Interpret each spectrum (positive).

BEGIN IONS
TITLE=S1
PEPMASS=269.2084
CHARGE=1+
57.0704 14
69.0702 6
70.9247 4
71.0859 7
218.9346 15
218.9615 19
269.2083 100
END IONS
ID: Small ions: 71.0859 C5H11+, 69.0702 C5H9+. No formula scored well. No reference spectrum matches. Eluted at 323 s.

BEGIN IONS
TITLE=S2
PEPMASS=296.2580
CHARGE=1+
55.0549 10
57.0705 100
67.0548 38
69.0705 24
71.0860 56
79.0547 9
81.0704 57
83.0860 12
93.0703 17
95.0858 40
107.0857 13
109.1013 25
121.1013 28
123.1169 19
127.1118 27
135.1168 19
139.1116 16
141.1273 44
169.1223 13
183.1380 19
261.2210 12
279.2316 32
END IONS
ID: C18H34NO2+; most likely C18H30O2 as [M+NH4]+. No structure assigned. Estimated probability 0.71. Eluted at 324 s.
Assigned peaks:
- m/z 279.2316 C18H31O2+ (loss of NH3)
- m/z 261.2210 C18H29O+ (loss of H2O + NH3)
- m/z 183.1380 C11H19O2+
- m/z 169.1223 C10H17O2+
- m/z 141.1273 C9H17O+
- m/z 139.1116 C9H15O+
- m/z 135.1168 C10H15+
- m/z 127.1118 C8H15O+
- m/z 123.1169 C9H15+
- m/z 121.1013 C9H13+
- m/z 109.1013 C8H13+
- m/z 107.0857 C8H11+
- m/z 95.0858 C7H11+
- m/z 93.0703 C7H9+
- m/z 83.0860 C6H11+
- m/z 81.0704 C6H9+
- m/z 79.0547 C6H7+
- m/z 71.0860 C5H11+
- m/z 69.0705 C5H9+
- m/z 67.0548 C5H7+
- m/z 57.0705 C4H9+
- m/z 55.0549 C4H7+

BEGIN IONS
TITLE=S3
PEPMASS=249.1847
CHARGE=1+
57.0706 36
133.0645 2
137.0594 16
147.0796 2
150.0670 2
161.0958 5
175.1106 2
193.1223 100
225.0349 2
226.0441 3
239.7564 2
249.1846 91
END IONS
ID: [M+H]+ of C16H24O2, probably 3',5'-Bis(tert-butyl)-4'-hydroxyacetophenone, CC(=O)c1cc(C(C)(C)C)c(O)c(C(C)(C)C)c1. Estimated probability 0.76. Eluted at 327 s.
Assigned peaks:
- m/z 249.1846 precursor
- m/z 193.1223 C12H17O2+ (loss of C4H8)
- m/z 161.0958 C11H13O+ (loss of C5H12O)
- m/z 137.0594 C8H9O2+
- m/z 57.0706 C4H9+
Chance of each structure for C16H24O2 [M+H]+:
- 3',5'-Bis(tert-butyl)-4'-hydroxyacetophenone, CC(=O)c1cc(C(C)(C)C)c(O)c(C(C)(C)C)c1: 76%
- 1-(3,5-ditert-butyl-2-hydroxyphenyl)ethanone, CC(=O)c1cc(C(C)(C)C)cc(C(C)(C)C)c1O: 3%
- 7-tert-butyl-2,2,8-trimethyl-3,4-dihydrochromen-6-ol, Cc1c2c(cc(O)c1C(C)(C)C)CCC(C)(C)O2: 3%
- not listed: 18%

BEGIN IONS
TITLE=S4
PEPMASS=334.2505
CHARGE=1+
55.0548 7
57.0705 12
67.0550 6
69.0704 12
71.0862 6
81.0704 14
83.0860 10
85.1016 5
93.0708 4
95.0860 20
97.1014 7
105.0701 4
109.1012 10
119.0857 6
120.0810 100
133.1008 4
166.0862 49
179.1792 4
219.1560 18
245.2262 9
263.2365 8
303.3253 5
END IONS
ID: Small ions: 120.0810 C8H10N+, 119.0857 C9H11+, 109.1012 C8H13+, 97.1014 C7H13+, 95.0860 C7H11+, 85.1016 C6H13+, 83.0860 C6H11+, 81.0704 C6H9+. Often a marker: 120.0810 (phenylalanine immonium); isomers are possible. No formula scored well. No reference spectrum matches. Eluted at 332 s.

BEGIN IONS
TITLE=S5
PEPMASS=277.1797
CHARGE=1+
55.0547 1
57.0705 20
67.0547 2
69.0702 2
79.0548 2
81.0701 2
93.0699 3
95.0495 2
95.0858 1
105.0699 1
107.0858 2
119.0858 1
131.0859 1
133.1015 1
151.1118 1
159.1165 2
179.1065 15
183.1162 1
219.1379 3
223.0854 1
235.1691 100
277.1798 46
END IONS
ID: [M+H]+ of C17H24O3; a weak lead is (2,6-ditert-butyl-4-formylphenyl) acetate, CC(=O)Oc1c(C(C)(C)C)cc(C=O)cc1C(C)(C)C or something close to it. Estimated probability 0.50. Eluted at 334 s.
Assigned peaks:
- m/z 277.1798 precursor
- m/z 235.1691 C15H23O2+ (loss of C2H2O)
- m/z 179.1065 C11H15O2+ (loss of C6H10O)
- m/z 57.0705 C4H9+
Chance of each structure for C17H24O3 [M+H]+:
- (2,6-ditert-butyl-4-formylphenyl) acetate, CC(=O)Oc1c(C(C)(C)C)cc(C=O)cc1C(C)(C)C: 38%
- (2,4-ditert-butyl-6-formylphenyl) acetate, CC(=O)Oc1c(C=O)cc(C(C)(C)C)cc1C(C)(C)C: 5%
- (3,6-ditert-butyl-2-formylphenyl) acetate, CC(=O)Oc1c(C(C)(C)C)ccc(C(C)(C)C)c1C=O: 3%
- CC(=O)OC=C1C=C(C(C)(C)C)C(=O)C(C(C)(C)C)=C1: 3%
- not listed: 51%

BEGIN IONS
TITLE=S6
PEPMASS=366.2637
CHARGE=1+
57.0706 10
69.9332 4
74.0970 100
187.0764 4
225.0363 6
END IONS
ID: C21H36NO4+; most likely C21H35NO4 as [M+H]+. No structure assigned. Estimated probability 0.70. Eluted at 334 s.
Assigned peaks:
- m/z 74.0970 C4H12N+
- m/z 57.0706 C4H9+

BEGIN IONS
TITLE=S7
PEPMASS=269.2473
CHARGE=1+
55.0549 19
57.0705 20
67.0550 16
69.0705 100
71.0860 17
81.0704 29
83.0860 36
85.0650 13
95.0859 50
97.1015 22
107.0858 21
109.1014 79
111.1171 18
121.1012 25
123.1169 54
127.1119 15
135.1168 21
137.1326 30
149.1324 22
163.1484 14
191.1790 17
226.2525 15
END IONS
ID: C17H33O2+; most likely C17H32O2 as [M+H]+. No structure assigned. Estimated probability 0.85. Eluted at 334 s.
Assigned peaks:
- m/z 191.1790 C14H23+ (loss of C3H10O2)
- m/z 137.1326 C10H17+
- m/z 135.1168 C10H15+
- m/z 127.1119 C8H15O+
- m/z 123.1169 C9H15+
- m/z 121.1012 C9H13+
- m/z 111.1171 C8H15+
- m/z 109.1014 C8H13+
- m/z 107.0858 C8H11+
- m/z 97.1015 C7H13+
- m/z 95.0859 C7H11+
- m/z 85.0650 C5H9O+
- m/z 83.0860 C6H11+
- m/z 81.0704 C6H9+
- m/z 71.0860 C5H11+
- m/z 69.0705 C5H9+
- m/z 67.0550 C5H7+
- m/z 57.0705 C4H9+
- m/z 55.0549 C4H7+
Chance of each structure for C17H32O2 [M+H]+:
- CC(O)CC1C(C)(O)CCC2C(C)(C)CCCC21C: 16%
- not listed: 84%

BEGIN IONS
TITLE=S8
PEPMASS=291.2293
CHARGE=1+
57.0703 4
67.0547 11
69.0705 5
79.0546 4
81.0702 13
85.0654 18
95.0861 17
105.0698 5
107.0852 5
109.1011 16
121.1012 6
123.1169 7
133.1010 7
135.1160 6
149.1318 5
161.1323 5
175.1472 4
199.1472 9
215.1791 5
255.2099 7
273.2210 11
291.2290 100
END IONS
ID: C17H32NaO2+; most likely C17H32O2 as [M+Na]+. No structure assigned. This ion alone may not settle the call. Estimated probability 0.80. Eluted at 334 s.
Assigned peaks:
- m/z 291.2290 precursor
- m/z 149.1318 C11H17+
- m/z 133.1010 C10H13+
- m/z 123.1169 C9H15+
- m/z 121.1012 C9H13+
- m/z 109.1011 C8H13+
- m/z 107.0852 C8H11+
- m/z 105.0698 C8H9+
- m/z 95.0861 C7H11+
- m/z 85.0654 C5H9O+
- m/z 81.0702 C6H9+
- m/z 79.0546 C6H7+
- m/z 69.0705 C5H9+
- m/z 67.0547 C5H7+
- m/z 57.0703 C4H9+

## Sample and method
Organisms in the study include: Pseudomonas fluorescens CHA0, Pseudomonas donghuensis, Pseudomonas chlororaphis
Acquired on: Q Exactive HF
Study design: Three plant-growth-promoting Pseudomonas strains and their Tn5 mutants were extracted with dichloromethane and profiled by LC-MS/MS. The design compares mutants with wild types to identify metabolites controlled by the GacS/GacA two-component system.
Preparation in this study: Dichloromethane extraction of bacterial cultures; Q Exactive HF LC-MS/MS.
Sample: extract: dichloromethane
Study: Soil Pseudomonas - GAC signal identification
